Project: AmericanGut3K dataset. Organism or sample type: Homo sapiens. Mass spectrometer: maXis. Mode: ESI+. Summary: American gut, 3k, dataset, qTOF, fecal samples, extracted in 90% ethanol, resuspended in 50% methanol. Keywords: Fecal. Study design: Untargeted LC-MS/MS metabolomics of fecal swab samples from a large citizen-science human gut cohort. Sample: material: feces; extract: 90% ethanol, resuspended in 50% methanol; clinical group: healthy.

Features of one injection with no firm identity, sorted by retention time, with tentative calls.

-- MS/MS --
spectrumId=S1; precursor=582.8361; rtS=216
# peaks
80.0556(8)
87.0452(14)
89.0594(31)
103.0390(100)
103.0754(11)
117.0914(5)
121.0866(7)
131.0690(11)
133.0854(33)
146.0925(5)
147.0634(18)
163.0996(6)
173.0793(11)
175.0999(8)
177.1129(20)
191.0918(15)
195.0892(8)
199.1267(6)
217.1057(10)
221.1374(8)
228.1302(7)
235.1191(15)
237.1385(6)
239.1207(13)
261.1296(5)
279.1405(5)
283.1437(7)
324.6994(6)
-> By mass alone: 121.0866 C5H13O3+, 117.0914 C6H13O2+, 103.0390 C4H7O3+, 89.0594 C4H9O2+. Often a marker: 89.0594 (polyethylene glycol unit); isomers are possible.

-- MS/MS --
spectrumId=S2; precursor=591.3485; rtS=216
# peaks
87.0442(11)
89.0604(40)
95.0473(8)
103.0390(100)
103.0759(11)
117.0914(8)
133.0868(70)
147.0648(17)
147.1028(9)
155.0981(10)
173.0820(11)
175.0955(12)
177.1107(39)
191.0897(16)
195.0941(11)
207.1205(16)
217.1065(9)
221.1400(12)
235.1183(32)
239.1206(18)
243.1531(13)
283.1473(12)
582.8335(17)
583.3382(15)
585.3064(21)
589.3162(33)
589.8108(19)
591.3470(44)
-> By mass alone: 117.0914 C6H13O2+, 103.0759 C5H11O2+, 103.0390 C4H7O3+, 89.0604 C4H9O2+, 87.0442 C4H7O2+. Often a marker: 89.0604 (polyethylene glycol unit); isomers are possible.

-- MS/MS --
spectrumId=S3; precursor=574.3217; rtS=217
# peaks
87.0451(21)
89.0587(31) (C4H9O2+)
102.0682(7)
103.0385(100) (C4H7O3+)
103.0756(19) (C5H11O2+)
124.0794(10)
131.0719(8)
133.0851(49)
140.0749(8)
147.0674(24)
147.1071(10)
162.0893(10)
163.0944(7)
168.1080(10)
175.0983(6)
177.1134(25) (C11H15NO+•)
190.1222(12) (C12H16NO+)
191.0891(10)
206.1154(7)
207.1213(9) (C9H19O5+)
221.1375(12) (C10H21O5+)
235.1204(8)
250.1388(19)
272.1525(10)
279.1431(7) (C12H23O7+)
571.8110(15)
572.3163(14)
572.8105(8)
-> Best ion formula, uncertain: C28H48NO11+. The call may need more than this one scan. Confidence 0.59.

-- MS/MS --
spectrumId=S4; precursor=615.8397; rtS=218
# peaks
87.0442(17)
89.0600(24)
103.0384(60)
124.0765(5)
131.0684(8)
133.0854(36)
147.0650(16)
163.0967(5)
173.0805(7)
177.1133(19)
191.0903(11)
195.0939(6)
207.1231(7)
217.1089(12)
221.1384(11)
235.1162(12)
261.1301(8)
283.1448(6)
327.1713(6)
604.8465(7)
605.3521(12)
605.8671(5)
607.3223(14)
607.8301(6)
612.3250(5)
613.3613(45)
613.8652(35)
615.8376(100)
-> By mass alone: 103.0384 C4H7O3+, 89.0600 C4H9O2+, 87.0442 C4H7O2+. Often a marker: 89.0600 (polyethylene glycol unit); isomers are possible.

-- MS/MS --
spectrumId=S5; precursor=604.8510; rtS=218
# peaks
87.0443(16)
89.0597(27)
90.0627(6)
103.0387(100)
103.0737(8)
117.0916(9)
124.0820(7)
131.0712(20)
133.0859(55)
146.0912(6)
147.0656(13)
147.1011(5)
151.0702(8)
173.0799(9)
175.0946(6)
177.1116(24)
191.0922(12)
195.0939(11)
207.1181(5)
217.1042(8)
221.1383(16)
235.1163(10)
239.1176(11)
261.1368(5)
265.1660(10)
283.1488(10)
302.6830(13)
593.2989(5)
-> By mass alone: 146.0912 C5H12N3O2+, 117.0916 C6H13O2+, 103.0387 C4H7O3+, 89.0597 C4H9O2+, 87.0443 C4H7O2+. Often a marker: 89.0597 (polyethylene glycol unit); isomers are possible.

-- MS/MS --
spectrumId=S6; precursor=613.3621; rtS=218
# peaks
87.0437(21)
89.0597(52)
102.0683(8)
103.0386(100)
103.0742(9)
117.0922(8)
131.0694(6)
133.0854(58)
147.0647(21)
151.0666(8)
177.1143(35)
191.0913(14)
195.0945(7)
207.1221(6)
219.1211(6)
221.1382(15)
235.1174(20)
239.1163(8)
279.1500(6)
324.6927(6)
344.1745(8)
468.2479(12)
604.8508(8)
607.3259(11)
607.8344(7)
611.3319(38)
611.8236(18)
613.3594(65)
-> By mass alone: 103.0386 C4H7O3+, 89.0597 C4H9O2+, 87.0437 C4H7O2+. Often a marker: 89.0597 (polyethylene glycol unit); isomers are possible.

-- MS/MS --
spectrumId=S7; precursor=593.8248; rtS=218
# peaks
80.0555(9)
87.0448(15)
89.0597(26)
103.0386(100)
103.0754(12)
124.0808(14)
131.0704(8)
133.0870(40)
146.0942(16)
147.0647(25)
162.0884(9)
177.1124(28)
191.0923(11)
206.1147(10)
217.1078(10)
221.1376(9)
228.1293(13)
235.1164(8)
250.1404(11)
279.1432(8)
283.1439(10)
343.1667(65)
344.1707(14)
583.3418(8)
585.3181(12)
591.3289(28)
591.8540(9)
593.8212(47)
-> By mass alone: 131.0704 C6H11O3+, 103.0754 C5H11O2+, 103.0386 C4H7O3+, 89.0597 C4H9O2+, 87.0448 C4H7O2+. Often a marker: 89.0597 (polyethylene glycol unit); isomers are possible.

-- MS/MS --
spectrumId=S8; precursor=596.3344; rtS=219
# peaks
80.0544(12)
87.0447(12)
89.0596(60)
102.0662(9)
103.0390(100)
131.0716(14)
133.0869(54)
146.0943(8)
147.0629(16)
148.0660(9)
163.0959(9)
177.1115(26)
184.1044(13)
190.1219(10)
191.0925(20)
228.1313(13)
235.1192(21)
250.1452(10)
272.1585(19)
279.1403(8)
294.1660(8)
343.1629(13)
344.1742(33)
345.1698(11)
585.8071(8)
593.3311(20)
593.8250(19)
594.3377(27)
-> By mass alone: 103.0390 C4H7O3+, 89.0596 C4H9O2+, 87.0447 C4H7O2+. Often a marker: 89.0596 (polyethylene glycol unit); isomers are possible.

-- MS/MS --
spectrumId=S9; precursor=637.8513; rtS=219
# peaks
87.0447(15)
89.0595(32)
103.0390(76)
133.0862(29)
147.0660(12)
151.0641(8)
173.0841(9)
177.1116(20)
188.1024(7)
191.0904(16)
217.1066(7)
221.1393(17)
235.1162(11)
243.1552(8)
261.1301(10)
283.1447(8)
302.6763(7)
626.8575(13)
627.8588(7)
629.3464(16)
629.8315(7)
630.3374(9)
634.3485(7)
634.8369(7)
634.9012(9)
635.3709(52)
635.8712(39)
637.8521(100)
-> By mass alone: 103.0390 C4H7O3+, 89.0595 C4H9O2+, 87.0447 C4H7O2+. Often a marker: 89.0595 (polyethylene glycol unit); isomers are possible.

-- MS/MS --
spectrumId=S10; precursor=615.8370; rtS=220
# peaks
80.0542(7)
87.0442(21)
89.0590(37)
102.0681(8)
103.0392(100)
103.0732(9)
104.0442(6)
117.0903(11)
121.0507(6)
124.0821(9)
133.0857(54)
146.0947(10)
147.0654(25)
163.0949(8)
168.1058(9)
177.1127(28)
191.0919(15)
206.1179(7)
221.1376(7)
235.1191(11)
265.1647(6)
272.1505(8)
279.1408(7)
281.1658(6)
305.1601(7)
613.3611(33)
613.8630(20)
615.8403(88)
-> By mass alone: 103.0392 C4H7O3+, 89.0590 C4H9O2+, 87.0442 C4H7O2+. Often a marker: 89.0590 (polyethylene glycol unit); isomers are possible.

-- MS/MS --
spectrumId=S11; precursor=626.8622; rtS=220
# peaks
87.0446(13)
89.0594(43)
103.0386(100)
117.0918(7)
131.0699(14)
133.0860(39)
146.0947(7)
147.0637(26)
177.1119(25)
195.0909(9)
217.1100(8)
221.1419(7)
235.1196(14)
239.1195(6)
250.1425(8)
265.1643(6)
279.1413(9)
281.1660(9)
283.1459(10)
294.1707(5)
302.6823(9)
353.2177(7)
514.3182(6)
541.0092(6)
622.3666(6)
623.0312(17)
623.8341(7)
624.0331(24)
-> By mass alone: 117.0918 C6H13O2+, 103.0386 C4H7O3+, 89.0594 C4H9O2+, 87.0446 C4H7O2+. Often a marker: 89.0594 (polyethylene glycol unit); isomers are possible.

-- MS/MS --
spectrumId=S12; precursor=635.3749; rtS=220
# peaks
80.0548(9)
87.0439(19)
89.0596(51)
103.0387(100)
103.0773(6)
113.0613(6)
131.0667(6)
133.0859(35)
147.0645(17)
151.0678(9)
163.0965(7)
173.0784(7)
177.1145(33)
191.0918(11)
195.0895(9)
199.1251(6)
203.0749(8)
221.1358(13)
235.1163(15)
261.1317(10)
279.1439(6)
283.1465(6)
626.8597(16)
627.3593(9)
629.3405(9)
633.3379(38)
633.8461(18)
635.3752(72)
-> By mass alone: 103.0387 C4H7O3+, 89.0596 C4H9O2+, 87.0439 C4H7O2+. Often a marker: 89.0596 (polyethylene glycol unit); isomers are possible.

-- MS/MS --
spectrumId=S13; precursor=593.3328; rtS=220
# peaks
89.0614(3)
103.0386(6) (C4H7O3+)
133.0876(3)
164.0712(3)
177.1119(2)
211.1234(9) (C14H15N2+)
212.1219(2)
225.1391(2)
270.1363(2)
271.1455(4)
283.1455(3)
285.1595(13) (C17H21N2O2+)
343.1655(98) (C19H23N2O4+)
344.1714(74) (C19H24N2O4+•)
345.1767(17)
466.2365(2)
467.2370(3)
468.2486(11) (C26H34N3O5+)
469.2573(11) (C28H37O6+)
591.3163(46)
593.3341(100) (precursor)
-> C33H45N4O6+; most likely C33H44N4O6 as [M+H]+. No structure assigned. Likely class: Tetrapyrroles and derivatives. Confidence 0.85.
Structure candidates for C33H44N4O6 [M+H]+, most likely first: CCC1=C(C)C(=O)NC1CC1=NC(=Cc2[nH]c(CC3NC(=O)C(CC)C3C)c(C)c2CCC(=O)O)C(CCC(=O)O)=C1C (in silico): 12%; CCC=C(C)C(Cc1[nH]c(C=C2N=C(CC3NC(=O)C(C)=C3CC)C(C)=C2CCC(=O)O)c(CCC(=O)O)c1C)NC=O: 4%; other: 84%

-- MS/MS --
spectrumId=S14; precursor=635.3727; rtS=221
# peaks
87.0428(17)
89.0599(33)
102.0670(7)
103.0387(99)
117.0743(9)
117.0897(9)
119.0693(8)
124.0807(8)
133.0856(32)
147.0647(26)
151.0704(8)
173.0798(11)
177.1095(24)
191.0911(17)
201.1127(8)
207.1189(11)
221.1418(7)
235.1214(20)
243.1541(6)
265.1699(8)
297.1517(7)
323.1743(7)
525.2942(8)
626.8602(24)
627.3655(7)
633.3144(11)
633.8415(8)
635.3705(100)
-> By mass alone: 119.0693 C5H11O3+, 103.0387 C4H7O3+, 89.0599 C4H9O2+. Often a marker: 89.0599 (polyethylene glycol unit); isomers are possible.

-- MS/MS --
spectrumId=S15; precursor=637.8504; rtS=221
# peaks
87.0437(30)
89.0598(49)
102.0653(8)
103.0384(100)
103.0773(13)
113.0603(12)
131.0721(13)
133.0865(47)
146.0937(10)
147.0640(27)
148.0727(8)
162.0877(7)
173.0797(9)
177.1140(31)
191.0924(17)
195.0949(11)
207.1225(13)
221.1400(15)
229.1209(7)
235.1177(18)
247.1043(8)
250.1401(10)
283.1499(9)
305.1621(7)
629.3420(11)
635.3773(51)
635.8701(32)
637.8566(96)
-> By mass alone: 113.0603 C6H9O2+, 103.0384 C4H7O3+, 102.0653 C3H8N3O+, 89.0598 C4H9O2+, 87.0437 C4H7O2+. Often a marker: 89.0598 (polyethylene glycol unit); isomers are possible.

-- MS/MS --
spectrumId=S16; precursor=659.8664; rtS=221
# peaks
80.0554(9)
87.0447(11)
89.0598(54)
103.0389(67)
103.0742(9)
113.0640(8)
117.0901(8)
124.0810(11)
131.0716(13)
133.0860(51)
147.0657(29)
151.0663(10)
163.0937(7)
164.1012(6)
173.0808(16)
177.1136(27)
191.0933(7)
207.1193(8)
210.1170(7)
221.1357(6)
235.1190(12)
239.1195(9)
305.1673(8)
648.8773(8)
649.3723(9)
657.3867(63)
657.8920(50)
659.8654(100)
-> By mass alone: 103.0389 C4H7O3+, 89.0598 C4H9O2+, 87.0447 C4H7O2+. Often a marker: 89.0598 (polyethylene glycol unit); isomers are possible.

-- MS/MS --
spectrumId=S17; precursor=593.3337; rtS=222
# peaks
164.0698(4) (C9H10NO2+)
166.0853(2)
211.1246(6)
212.1311(3)
225.1388(3)
269.1292(2)
271.1422(3)
283.1434(2)
285.1606(12) (C17H21N2O2+)
286.1673(2)
343.1653(87) (C19H23N2O4+)
344.1735(72) (C22H22N3O+)
345.1785(22)
346.1808(5)
466.2342(3)
467.2365(3)
468.2506(11)
469.2567(12) (C28H37O6+)
470.2661(10)
591.3182(37)
593.3323(100) (precursor)
-> C33H45N4O6+; most likely C33H44N4O6 as [M+H]+. No structure assigned. Likely class: Tetrapyrroles and derivatives. Confidence 0.86.
Structure candidates for C33H44N4O6 [M+H]+, most likely first: CCC1=C(C)C(=O)NC1CC1=NC(=Cc2[nH]c(CC3NC(=O)C(CC)C3C)c(C)c2CCC(=O)O)C(CCC(=O)O)=C1C (in silico): 12%; CCC=C(C)C(Cc1[nH]c(C=C2N=C(CC3NC(=O)C(C)=C3CC)C(C)=C2CCC(=O)O)c(CCC(=O)O)c1C)NC=O: 4%; other: 84%

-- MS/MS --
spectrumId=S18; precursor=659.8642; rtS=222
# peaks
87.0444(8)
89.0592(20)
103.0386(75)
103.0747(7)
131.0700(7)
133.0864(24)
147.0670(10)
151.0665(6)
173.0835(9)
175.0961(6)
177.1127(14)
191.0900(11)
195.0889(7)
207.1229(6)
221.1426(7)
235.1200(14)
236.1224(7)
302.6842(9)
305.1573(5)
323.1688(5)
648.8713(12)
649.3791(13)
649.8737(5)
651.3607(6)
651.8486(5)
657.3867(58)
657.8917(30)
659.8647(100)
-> By mass alone: 103.0386 C4H7O3+, 89.0592 C4H9O2+, 87.0444 C4H7O2+. Often a marker: 89.0592 (polyethylene glycol unit); isomers are possible.

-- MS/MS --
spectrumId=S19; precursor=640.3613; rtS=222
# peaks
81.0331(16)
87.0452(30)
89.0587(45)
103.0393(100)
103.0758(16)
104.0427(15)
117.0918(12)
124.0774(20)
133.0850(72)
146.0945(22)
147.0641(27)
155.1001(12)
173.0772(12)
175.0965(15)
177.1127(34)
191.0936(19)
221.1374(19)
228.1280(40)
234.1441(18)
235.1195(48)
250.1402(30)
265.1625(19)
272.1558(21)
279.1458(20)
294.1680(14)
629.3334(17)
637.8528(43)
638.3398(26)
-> By mass alone: 117.0918 C6H13O2+, 103.0758 C5H11O2+, 103.0393 C4H7O3+, 89.0587 C4H9O2+. Often a marker: 89.0587 (polyethylene glycol unit); isomers are possible.
